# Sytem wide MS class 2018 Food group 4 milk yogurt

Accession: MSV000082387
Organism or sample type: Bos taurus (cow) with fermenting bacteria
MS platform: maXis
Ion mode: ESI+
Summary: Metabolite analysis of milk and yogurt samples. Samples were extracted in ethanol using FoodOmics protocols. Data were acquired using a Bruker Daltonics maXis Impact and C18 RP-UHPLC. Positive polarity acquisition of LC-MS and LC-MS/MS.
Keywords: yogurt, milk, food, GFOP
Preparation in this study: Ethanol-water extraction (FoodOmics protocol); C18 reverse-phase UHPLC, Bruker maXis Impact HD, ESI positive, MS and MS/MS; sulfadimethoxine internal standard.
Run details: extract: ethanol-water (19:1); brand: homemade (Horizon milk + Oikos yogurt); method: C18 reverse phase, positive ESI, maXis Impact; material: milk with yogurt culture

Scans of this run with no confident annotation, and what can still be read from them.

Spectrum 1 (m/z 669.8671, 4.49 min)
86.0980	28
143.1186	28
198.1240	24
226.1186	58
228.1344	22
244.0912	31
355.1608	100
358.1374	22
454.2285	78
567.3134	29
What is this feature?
Low-mass fragments fit 143.1186 C7H15N2O+. No confident formula. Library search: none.

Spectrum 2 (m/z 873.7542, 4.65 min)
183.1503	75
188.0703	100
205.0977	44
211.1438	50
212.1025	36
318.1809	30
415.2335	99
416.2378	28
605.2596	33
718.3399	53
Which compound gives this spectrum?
No confident formula. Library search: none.

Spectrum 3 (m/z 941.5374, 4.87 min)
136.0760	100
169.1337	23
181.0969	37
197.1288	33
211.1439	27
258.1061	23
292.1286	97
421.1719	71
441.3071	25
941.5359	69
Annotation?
Low-mass fragments fit 169.1337 C9H17N2O+, 136.0760 C8H10NO+. Possible markers: 136.0760 (tyrosine immonium). No confident formula. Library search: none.

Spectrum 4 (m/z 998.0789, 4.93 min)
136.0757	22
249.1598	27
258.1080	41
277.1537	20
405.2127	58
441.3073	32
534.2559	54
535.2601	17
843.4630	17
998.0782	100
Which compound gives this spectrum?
Low-mass fragments fit 136.0757 C8H10NO+. Possible markers: 136.0757 (tyrosine immonium). No confident formula. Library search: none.

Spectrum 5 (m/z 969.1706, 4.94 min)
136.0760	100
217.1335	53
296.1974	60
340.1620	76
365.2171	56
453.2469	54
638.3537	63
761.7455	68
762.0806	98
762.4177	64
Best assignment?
Low-mass fragments fit 136.0760 C8H10NO+. Possible markers: 136.0760 (tyrosine immonium). No confident formula. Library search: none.

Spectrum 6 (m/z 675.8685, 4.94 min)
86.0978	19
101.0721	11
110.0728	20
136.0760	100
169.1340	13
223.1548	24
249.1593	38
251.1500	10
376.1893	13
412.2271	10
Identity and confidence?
Low-mass fragments fit 169.1340 C9H17N2O+, 136.0760 C8H10NO+. Possible markers: 136.0760 (tyrosine immonium). No confident formula. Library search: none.

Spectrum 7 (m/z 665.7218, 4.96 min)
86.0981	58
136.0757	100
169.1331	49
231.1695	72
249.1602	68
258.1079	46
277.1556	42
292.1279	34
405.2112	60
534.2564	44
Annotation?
Low-mass fragments fit 136.0757 C8H10NO+. Possible markers: 136.0757 (tyrosine immonium). No confident formula. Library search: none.

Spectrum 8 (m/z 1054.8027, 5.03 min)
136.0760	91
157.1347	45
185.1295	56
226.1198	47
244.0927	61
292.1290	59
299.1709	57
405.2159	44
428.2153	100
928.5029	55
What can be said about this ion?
Low-mass fragments fit 136.0760 C8H10NO+. Possible markers: 136.0760 (tyrosine immonium). No confident formula. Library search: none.

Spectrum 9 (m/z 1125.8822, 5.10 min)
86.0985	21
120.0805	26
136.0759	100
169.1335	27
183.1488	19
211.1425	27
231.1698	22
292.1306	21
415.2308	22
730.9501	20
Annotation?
Low-mass fragments fit 169.1335 C9H17N2O+, 136.0759 C8H10NO+, 120.0805 C8H10N+. Possible markers: 136.0759 (tyrosine immonium), 120.0805 (phenylalanine immonium). No confident formula. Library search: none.

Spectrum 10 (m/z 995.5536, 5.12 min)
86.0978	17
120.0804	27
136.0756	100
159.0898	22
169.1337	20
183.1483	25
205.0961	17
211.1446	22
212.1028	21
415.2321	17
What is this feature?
Low-mass fragments fit 169.1337 C9H17N2O+, 136.0756 C8H10NO+. Possible markers: 136.0756 (tyrosine immonium). No confident formula. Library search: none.

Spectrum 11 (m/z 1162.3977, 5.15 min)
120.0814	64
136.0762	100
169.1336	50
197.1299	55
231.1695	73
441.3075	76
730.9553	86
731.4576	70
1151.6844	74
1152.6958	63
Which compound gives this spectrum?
Low-mass fragments fit 169.1336 C9H17N2O+, 136.0762 C8H10NO+, 120.0814 C8H10N+. Possible markers: 136.0762 (tyrosine immonium), 120.0814 (phenylalanine immonium). No confident formula. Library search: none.

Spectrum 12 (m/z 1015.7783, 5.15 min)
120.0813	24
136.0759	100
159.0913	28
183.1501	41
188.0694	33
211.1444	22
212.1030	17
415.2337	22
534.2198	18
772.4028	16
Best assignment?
Low-mass fragments fit 136.0759 C8H10NO+, 120.0813 C8H10N+. Possible markers: 136.0759 (tyrosine immonium), 120.0813 (phenylalanine immonium). No confident formula. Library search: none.

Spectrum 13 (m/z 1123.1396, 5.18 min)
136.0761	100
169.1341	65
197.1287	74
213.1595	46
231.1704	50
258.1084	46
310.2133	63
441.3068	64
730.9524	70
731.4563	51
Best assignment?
Low-mass fragments fit 169.1341 C9H17N2O+, 136.0761 C8H10NO+. Possible markers: 136.0761 (tyrosine immonium). No confident formula. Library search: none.

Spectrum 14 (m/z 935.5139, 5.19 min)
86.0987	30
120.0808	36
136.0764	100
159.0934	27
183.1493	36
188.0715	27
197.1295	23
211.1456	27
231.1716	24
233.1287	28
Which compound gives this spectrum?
Low-mass fragments fit 136.0764 C8H10NO+, 120.0808 C8H10N+. Possible markers: 136.0764 (tyrosine immonium), 120.0808 (phenylalanine immonium). No confident formula. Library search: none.

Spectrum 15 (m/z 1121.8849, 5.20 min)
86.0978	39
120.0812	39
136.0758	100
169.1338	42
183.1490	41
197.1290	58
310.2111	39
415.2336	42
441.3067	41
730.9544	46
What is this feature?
Low-mass fragments fit 169.1338 C9H17N2O+, 136.0758 C8H10NO+, 120.0812 C8H10N+. Possible markers: 136.0758 (tyrosine immonium), 120.0812 (phenylalanine immonium). No confident formula. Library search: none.

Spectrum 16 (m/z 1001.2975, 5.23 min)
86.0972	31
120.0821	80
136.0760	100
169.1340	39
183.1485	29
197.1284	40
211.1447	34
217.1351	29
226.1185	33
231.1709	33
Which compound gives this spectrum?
Low-mass fragments fit 169.1340 C9H17N2O+, 136.0760 C8H10NO+. Possible markers: 136.0760 (tyrosine immonium). No confident formula. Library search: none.

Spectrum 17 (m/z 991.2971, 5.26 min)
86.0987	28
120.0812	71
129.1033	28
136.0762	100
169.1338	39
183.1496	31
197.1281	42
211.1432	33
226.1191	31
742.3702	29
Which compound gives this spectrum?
Low-mass fragments fit 169.1338 C9H17N2O+, 136.0762 C8H10NO+, 120.0812 C8H10N+. Possible markers: 136.0762 (tyrosine immonium), 120.0812 (phenylalanine immonium). No confident formula. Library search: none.

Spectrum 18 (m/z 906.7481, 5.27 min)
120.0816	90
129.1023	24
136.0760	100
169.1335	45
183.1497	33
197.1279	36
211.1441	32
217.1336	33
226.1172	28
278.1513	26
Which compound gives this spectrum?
Low-mass fragments fit 169.1335 C9H17N2O+, 136.0760 C8H10NO+, 129.1023 C6H13N2O+. Possible markers: 136.0760 (tyrosine immonium). No confident formula. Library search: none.

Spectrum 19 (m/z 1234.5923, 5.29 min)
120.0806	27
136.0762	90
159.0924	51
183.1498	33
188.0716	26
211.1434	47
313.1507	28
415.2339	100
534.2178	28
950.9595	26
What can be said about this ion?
Low-mass fragments fit 159.0924 C10H11N2+, 136.0762 C8H10NO+, 120.0806 C8H10N+. Possible markers: 159.0924 (tryptophan immonium), 136.0762 (tyrosine immonium), 120.0806 (phenylalanine immonium). No confident formula. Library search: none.

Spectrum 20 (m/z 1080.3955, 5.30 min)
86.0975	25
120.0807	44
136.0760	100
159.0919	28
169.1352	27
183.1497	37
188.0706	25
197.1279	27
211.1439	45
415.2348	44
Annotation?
Low-mass fragments fit 159.0919 C10H11N2+, 136.0760 C8H10NO+, 120.0807 C8H10N+. Possible markers: 159.0919 (tryptophan immonium), 136.0760 (tyrosine immonium), 120.0807 (phenylalanine immonium). No confident formula. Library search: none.

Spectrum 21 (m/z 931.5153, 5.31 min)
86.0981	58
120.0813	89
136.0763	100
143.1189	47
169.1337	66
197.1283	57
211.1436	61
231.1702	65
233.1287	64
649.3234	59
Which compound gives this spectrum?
Low-mass fragments fit 169.1337 C9H17N2O+, 136.0763 C8H10NO+, 120.0813 C8H10N+. Possible markers: 136.0763 (tyrosine immonium), 120.0813 (phenylalanine immonium). No confident formula. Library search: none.

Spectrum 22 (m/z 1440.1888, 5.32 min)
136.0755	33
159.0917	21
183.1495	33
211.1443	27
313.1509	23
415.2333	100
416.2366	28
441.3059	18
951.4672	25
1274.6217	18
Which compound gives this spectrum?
Low-mass fragments fit 159.0917 C10H11N2+, 136.0755 C8H10NO+. Possible markers: 159.0917 (tryptophan immonium), 136.0755 (tyrosine immonium). No confident formula. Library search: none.

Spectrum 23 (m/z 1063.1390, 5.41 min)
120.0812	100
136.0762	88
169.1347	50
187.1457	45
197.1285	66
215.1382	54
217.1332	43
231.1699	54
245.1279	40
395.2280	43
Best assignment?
Low-mass fragments fit 136.0762 C8H10NO+, 120.0812 C8H10N+. Possible markers: 136.0762 (tyrosine immonium), 120.0812 (phenylalanine immonium). No confident formula. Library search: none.

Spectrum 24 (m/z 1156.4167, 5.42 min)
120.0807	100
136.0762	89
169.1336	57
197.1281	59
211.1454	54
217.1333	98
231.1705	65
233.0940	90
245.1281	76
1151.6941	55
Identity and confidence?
Low-mass fragments fit 169.1336 C9H17N2O+, 136.0762 C8H10NO+, 120.0807 C8H10N+. Possible markers: 136.0762 (tyrosine immonium), 120.0807 (phenylalanine immonium). No confident formula. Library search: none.

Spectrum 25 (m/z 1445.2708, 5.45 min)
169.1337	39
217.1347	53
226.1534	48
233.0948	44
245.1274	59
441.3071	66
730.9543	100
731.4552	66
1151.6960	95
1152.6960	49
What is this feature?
Low-mass fragments fit 169.1337 C9H17N2O+. No confident formula. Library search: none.

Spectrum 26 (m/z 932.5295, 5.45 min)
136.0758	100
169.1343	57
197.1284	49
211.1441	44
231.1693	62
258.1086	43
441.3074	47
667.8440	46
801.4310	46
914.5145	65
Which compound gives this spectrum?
Low-mass fragments fit 169.1343 C9H17N2O+, 136.0758 C8H10NO+. Possible markers: 136.0758 (tyrosine immonium). No confident formula. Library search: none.

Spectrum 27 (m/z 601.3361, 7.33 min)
155.0101	13	C3H8O5P+
261.0372	4	C6H14O9P+
341.3050	100	C21H41O3+
342.3086	29
Annotation?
Probably LPI 18:0, C27H53O12P, as [M+H]+. Estimated probability 0.78.

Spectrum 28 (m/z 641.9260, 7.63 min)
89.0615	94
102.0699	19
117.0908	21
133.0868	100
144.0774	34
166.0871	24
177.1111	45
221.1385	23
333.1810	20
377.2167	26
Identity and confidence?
Low-mass fragments fit 144.0774 C5H10N3O2+, 117.0908 C6H13O2+. No confident formula. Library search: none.

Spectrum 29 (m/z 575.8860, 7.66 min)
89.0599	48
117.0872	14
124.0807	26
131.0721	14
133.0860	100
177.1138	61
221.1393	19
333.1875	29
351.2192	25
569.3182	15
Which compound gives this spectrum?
Low-mass fragments fit 133.0860 C6H13O3+, 89.0599 C4H9O2+. Possible markers: 133.0860 (polyethylene glycol unit), 89.0599 (polyethylene glycol unit). No confident formula. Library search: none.

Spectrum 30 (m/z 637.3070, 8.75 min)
337.0257	27	C18H10O5P+
393.0857	42	C15H23O8P2+
469.1175	10	C21H27O8P2+
525.1799	35	C25H35O8P2+
526.1804	9
581.2428	100	C29H43O8P2+ (C4H8 lost)
582.2487	32
583.2540	5
637.3055	34	C33H51O8P2+ precursor
Which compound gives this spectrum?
Tentative composition C33H51O8P2+. Estimated probability 0.58.
Chance of each structure for C33H50O8P2 [M+H]+: CC(C)(C)c1ccc(OP2(=O)OCC3(CO2)COP(=O)(Oc2ccc(C(C)(C)C)cc2C(C)(C)C)OC3)c(C(C)(C)C)c1, p=47% | other, p=53%

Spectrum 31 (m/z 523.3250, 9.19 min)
365.2638	19
366.2661	4
381.3018	17	C23H41O4+
382.3007	5
403.2812	9	C23H40NaO4+
463.3028	72	C25H44NaO6+ (C2H4O2 lost)
464.3026	23
523.3242	100	C27H48NaO8+ precursor
What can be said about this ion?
Tentatively 2,3-diacetyloxypropyl 12-acetyloxyoctadecanoate, CCCCCCC(CCCCCCCCCCC(=O)OCC(COC(C)=O)OC(C)=O)OC(C)=O or a related isomer (C27H48O8, [M+Na]+). Estimated probability 0.52.
Chance of each structure for C27H48O8 [M+Na]+: 2,3-diacetyloxypropyl 12-acetyloxyoctadecanoate, CCCCCCC(CCCCCCCCCCC(=O)OCC(COC(C)=O)OC(C)=O)OC(C)=O, p=37% | 1,3-diacetyloxypropan-2-yl 12-acetyloxyoctadecanoate, CCCCCCC(CCCCCCCCCCC(=O)OC(COC(C)=O)COC(C)=O)OC(C)=O, p=7% | CCCCCCCC(CCCCCCCCCC(=O)OCC(COC(C)=O)OC(C)=O)OC(C)=O, p=6% | 2,3-diacetyloxypropyl 3-acetyloxyoctadecanoate, CCCCCCCCCCCCCCCC(CC(=O)OCC(COC(C)=O)OC(C)=O)OC(C)=O, p=3% | other, p=47%

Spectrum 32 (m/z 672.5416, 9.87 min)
184.0732	23	C9H12O4+•
224.2378	8	C15H30N+
236.2373	100	C16H30N+
237.2404	18
254.2470	12
264.2687	21	C18H34N+
282.2794	7	C18H36NO+
474.4694	7	C32H60NO+
492.4743	16
493.4769	7
Best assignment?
Probably HexCer 32:1;O2, C38H73NO8, as [M+H]+. Estimated probability 0.73.

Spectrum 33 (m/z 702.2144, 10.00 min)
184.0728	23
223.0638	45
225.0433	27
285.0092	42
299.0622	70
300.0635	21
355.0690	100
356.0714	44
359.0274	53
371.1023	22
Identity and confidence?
Reads as siloxane background ion. Estimated probability 0.95.

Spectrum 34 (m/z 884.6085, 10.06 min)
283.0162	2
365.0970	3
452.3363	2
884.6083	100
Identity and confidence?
Tentative composition C46H87NNaO13+. A better scan would help confirm this.
